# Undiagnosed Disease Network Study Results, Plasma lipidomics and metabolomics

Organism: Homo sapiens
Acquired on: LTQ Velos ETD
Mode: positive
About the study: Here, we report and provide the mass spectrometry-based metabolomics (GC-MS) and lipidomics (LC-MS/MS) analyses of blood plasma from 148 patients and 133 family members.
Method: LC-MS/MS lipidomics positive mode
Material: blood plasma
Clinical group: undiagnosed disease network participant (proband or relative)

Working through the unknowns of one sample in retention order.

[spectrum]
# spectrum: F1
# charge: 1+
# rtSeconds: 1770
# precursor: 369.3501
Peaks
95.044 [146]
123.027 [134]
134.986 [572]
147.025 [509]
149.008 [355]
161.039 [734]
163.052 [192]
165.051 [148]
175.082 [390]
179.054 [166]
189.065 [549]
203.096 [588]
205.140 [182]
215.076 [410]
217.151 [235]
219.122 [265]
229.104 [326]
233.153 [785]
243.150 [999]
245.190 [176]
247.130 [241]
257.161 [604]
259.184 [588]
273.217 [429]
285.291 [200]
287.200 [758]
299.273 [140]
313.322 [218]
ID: Ion formula C27H45+; adduct and structure open. A better scan would help confirm this. Much of the strong signal is not assigned to this ion.

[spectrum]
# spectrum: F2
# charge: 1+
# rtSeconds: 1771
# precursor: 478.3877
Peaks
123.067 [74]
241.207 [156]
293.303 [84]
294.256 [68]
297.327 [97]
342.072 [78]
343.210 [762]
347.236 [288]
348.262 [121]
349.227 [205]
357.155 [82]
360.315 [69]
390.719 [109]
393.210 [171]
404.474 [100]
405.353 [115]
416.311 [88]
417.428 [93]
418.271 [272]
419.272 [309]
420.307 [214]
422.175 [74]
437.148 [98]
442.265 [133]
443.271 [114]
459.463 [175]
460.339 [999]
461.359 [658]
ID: Ion formula probably C29H52NO4+. Much of the strong signal is not assigned to this ion.

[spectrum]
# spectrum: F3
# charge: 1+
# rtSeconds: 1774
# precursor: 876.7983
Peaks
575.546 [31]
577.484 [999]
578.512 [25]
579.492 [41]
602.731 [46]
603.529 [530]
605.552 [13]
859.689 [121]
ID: Likely formula C55H102O6 ([M+NH4]+, ion C55H106NO6+). Likely class: Glycerolipids.
Fragment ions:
577.484: C36H65O5+

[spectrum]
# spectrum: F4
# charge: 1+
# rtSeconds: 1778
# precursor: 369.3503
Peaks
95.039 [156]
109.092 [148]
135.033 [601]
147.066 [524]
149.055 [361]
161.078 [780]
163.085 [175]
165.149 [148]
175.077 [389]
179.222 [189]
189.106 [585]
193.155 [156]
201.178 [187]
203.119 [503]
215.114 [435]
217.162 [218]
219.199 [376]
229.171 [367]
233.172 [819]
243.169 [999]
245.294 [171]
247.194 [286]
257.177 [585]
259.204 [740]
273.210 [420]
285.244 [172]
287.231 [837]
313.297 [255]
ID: Ion formula C27H45+; adduct and structure open. A better scan would help confirm this. Much of the strong signal is not assigned to this ion.

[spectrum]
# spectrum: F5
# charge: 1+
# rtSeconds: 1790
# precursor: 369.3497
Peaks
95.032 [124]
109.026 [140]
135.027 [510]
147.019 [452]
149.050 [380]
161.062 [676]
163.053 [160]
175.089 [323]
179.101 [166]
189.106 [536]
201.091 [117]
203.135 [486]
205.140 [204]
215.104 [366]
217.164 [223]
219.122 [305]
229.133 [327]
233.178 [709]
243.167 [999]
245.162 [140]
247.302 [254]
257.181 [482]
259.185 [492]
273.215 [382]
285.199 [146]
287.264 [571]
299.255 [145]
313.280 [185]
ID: Ion formula C27H45+; adduct and structure open. A better scan would help confirm this. Much of the strong signal is not assigned to this ion.

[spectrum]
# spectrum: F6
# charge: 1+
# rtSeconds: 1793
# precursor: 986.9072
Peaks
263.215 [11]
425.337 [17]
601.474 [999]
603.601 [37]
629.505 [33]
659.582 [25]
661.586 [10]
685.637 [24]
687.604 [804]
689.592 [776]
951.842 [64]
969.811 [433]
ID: Ion formula probably C63H120NO6+. Much of the strong signal is not assigned to this ion.

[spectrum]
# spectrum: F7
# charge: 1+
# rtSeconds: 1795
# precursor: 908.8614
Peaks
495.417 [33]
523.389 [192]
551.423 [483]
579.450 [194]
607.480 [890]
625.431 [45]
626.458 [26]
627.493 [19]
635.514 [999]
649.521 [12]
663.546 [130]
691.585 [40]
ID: Ion formula C57H114NO6+; adduct and structure open. Much of the strong signal is not assigned to this ion.

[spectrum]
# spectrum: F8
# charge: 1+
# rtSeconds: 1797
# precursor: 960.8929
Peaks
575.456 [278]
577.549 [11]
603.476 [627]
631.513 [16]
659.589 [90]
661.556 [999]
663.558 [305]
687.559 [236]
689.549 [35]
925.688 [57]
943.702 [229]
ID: Ion formula probably C61H118NO6+. Much of the strong signal is not assigned to this ion.

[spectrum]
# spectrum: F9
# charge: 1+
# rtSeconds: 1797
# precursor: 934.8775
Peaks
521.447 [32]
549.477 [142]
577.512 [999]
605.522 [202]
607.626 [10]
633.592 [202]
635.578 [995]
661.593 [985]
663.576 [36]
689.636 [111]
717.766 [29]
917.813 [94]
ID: Ion formula C59H116NO6+; adduct and structure open. Much of the strong signal is not assigned to this ion.

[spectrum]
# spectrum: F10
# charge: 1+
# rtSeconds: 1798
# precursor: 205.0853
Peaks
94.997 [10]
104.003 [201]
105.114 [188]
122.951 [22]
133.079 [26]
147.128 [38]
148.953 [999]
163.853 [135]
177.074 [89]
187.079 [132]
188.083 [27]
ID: Ion formula probably C12H13O3+. A better scan would help confirm this. Much of the strong signal is not assigned to this ion.

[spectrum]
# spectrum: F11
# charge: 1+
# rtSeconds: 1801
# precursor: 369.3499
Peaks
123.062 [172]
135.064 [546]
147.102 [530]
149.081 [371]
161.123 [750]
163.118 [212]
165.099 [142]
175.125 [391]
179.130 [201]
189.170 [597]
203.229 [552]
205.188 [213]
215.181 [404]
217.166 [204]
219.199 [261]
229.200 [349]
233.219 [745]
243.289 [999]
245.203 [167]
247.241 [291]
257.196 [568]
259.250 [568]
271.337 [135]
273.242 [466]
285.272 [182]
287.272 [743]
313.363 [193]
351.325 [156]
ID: Ion formula probably C27H45+. A better scan would help confirm this. Much of the strong signal is not assigned to this ion.

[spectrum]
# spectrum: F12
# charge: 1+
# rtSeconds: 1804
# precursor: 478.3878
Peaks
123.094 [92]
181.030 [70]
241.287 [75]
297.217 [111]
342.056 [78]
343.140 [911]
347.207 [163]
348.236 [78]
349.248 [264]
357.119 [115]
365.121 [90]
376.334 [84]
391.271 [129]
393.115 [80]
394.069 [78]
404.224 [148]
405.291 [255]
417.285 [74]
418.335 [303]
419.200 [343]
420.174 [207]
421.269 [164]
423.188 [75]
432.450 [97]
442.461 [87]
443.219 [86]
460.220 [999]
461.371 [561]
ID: Ion formula probably C29H52NO4+. Much of the strong signal is not assigned to this ion.

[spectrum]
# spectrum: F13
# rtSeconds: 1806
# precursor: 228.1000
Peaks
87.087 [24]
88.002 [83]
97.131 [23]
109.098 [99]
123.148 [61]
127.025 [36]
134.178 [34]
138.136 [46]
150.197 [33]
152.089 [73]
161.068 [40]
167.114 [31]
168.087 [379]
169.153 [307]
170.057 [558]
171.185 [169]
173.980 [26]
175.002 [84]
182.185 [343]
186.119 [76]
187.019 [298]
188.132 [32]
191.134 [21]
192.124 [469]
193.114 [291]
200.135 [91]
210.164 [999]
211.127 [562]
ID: Neutral losses: HCl to 192.124.

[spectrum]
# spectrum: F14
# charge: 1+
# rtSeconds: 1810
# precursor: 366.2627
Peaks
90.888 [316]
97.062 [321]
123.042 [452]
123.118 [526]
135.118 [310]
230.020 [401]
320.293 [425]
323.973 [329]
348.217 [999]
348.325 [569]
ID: Ion formula probably C21H36NO4+. A better scan would help confirm this.

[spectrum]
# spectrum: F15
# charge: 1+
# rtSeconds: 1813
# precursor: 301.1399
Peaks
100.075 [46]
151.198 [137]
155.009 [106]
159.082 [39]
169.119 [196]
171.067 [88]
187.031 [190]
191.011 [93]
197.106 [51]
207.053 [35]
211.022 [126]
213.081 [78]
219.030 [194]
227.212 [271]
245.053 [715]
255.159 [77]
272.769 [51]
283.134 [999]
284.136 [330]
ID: Ion formula probably C16H22NaO4+. A better scan would help confirm this.

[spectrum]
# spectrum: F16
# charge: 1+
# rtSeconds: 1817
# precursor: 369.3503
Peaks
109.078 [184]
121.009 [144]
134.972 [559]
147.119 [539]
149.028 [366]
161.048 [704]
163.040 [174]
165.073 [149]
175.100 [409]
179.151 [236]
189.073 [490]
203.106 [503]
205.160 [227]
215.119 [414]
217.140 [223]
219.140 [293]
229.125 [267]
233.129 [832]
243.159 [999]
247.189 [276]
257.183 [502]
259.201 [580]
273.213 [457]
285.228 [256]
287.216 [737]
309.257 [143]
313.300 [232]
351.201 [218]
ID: Ion formula C27H45+; adduct and structure open. A better scan would help confirm this. Much of the strong signal is not assigned to this ion.

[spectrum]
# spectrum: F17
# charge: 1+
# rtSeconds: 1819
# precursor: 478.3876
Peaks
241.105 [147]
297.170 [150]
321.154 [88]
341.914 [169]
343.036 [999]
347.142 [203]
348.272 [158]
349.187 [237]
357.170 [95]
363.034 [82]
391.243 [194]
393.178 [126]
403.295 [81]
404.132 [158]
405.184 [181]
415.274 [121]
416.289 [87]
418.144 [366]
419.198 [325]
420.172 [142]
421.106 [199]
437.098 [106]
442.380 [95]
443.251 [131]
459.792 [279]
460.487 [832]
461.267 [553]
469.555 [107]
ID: Ion formula probably C29H52NO4+. Much of the strong signal is not assigned to this ion.

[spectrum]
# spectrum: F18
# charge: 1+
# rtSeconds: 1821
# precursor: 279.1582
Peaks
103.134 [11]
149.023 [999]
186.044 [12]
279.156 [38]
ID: Likely formula C16H22O4 ([M+H]+, ion C16H23O4+).
Possible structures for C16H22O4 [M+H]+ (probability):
Dibutyl phthalate, CCCCOC(=O)c1ccccc1C(=O)OCCCC, p=0.27
Diisobutyl phthalate, CC(C)COC(=O)c1ccccc1C(=O)OCC(C)C, p=0.05
Octyl hydrogen phthalate, CCCCCCCCOC(=O)c1ccccc1C(=O)O, p=0.05
something else, p=0.63
Fragment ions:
149.023: C8H5O3+
279.156: C16H23O4+ precursor

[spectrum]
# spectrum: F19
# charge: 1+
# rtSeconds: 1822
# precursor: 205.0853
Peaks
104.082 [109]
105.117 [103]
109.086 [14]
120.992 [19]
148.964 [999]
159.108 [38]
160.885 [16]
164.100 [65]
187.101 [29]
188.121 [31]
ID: Ion formula probably C12H13O3+. A better scan would help confirm this. Much of the strong signal is not assigned to this ion.
